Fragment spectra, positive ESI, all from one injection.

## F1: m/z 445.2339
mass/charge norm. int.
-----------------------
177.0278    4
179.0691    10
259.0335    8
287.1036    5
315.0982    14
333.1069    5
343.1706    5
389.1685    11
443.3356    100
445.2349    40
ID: Ion formula probably C20H39NaO7P+. Some main peaks are unassigned, so the spectrum may be mixed. Eluted at 719 s.

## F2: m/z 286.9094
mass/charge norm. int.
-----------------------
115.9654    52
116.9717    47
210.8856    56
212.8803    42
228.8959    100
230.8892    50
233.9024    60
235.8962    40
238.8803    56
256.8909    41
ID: Likely inorganic or metal-containing ion. Eluted at 636 s.

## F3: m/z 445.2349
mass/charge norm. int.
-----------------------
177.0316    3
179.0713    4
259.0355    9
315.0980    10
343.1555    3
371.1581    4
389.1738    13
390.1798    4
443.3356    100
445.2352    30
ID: Ion formula probably C20H39NaO7P+. Some main peaks are unassigned, so the spectrum may be mixed. Eluted at 654 s.

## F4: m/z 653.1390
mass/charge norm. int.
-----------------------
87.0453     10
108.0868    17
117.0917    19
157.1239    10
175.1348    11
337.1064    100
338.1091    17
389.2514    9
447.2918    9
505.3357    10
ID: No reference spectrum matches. No confident formula. Fragments with one fitting formula: 87.0453 C4H7O2+. Eluted at 669 s.

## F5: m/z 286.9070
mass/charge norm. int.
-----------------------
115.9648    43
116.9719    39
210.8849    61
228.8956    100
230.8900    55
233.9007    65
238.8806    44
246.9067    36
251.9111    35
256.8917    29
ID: Likely inorganic or metal-containing ion. Eluted at 674 s.

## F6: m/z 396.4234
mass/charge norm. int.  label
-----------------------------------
144.1395    27          C8H18NO+
145.1019    7
159.1192    11
172.1691    4           C10H22NO+
396.4218    100         C26H54NO+ precursor
ID: Ion formula probably C26H54NO+. Eluted at 623 s.
Chance of each structure for C26H53NO [M+H]+: N-octadecyloctanamide, CCCCCCCCCCCCCCCCCCNC(=O)CCCCCCC (27%); CCCCCCCCCCCCCCCCCCNC(=O)C(CCC)CCC (in silico) (4%); none of these (69%)

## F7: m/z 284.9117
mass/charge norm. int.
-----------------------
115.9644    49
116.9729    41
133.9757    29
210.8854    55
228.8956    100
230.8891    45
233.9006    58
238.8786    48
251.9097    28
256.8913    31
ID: Likely inorganic or metal-containing ion. Eluted at 666 s.

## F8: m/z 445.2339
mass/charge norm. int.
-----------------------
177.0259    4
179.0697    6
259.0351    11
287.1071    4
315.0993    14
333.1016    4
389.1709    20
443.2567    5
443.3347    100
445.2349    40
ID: Ion formula probably C20H39NaO7P+. Eluted at 685 s.

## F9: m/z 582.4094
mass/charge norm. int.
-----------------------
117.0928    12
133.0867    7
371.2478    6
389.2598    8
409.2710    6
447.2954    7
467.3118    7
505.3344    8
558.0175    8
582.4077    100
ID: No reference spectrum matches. No confident formula. Fragments with one fitting formula: 117.0928 C6H13O2+. Eluted at 620 s.

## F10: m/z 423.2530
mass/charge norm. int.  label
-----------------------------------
109.0980    4
115.9646    5
134.9861    12          C3H4O4P+
152.9952    49          C3H6O5P+
162.9795    30          C4H4O5P+
180.9906    100         C4H6O6P+
181.9972    6
199.0021    20
237.0481    4
421.2356    5
ID: Tentatively dibutyl 2-dibutoxyphosphorylbutanedioate, CCCCOC(=O)CC(C(=O)OCCCC)P(=O)(OCCCC)OCCCC (C20H39O7P, [M+H]+). A better scan would help confirm this. Eluted at 660 s.
Chance of each structure for C20H39O7P [M+H]+: dibutyl 2-dibutoxyphosphorylbutanedioate, CCCCOC(=O)CC(C(=O)OCCCC)P(=O)(OCCCC)OCCCC (58%); none of these (42%)

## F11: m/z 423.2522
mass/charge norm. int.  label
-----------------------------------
134.9849    11          C3H4O4P+
152.9952    54          C3H6O5P+
162.9801    37          C4H4O5P+
163.9832    4
180.9911    100         C4H6O6P+
181.9917    4
199.0005    16          C4H8O7P+
237.0562    4
421.2068    4
421.2472    4
ID: Likely formula C20H39O7P ([M+H]+, ion C20H40O7P+). A better scan would help confirm this. Eluted at 621 s.
Chance of each structure for C20H39O7P [M+H]+: dibutyl 2-dibutoxyphosphorylbutanedioate, CCCCOC(=O)CC(C(=O)OCCCC)P(=O)(OCCCC)OCCCC (30%); (1,4-dioctoxy-1,4-dioxobutan-2-yl)phosphonic acid, CCCCCCCCOC(=O)CC(C(=O)OCCCCCCCC)P(=O)(O)O (11%); none of these (59%)

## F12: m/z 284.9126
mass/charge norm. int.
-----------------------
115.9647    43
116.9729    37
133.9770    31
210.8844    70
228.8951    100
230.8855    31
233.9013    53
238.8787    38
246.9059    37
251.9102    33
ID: Likely inorganic or metal-containing ion. Eluted at 621 s.

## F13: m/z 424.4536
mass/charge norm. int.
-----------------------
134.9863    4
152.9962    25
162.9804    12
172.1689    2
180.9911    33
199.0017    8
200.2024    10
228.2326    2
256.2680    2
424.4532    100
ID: Composition C28H58NO+; not identified further. A better scan would help confirm this. Eluted at 653 s.

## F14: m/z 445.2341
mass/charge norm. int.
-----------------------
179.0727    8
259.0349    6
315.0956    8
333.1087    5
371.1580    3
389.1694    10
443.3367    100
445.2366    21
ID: Ion formula probably C20H39NaO7P+. Some main peaks are unassigned, so the spectrum may be mixed. Eluted at 620 s.

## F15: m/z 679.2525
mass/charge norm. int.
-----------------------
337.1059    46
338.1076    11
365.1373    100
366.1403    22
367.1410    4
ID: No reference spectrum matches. Tentative formulas, best first: C40H39O10+ (100% of fragment height). Eluted at 651 s.

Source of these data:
Organism: Homo sapiens
Acquired on: maXis
Preparation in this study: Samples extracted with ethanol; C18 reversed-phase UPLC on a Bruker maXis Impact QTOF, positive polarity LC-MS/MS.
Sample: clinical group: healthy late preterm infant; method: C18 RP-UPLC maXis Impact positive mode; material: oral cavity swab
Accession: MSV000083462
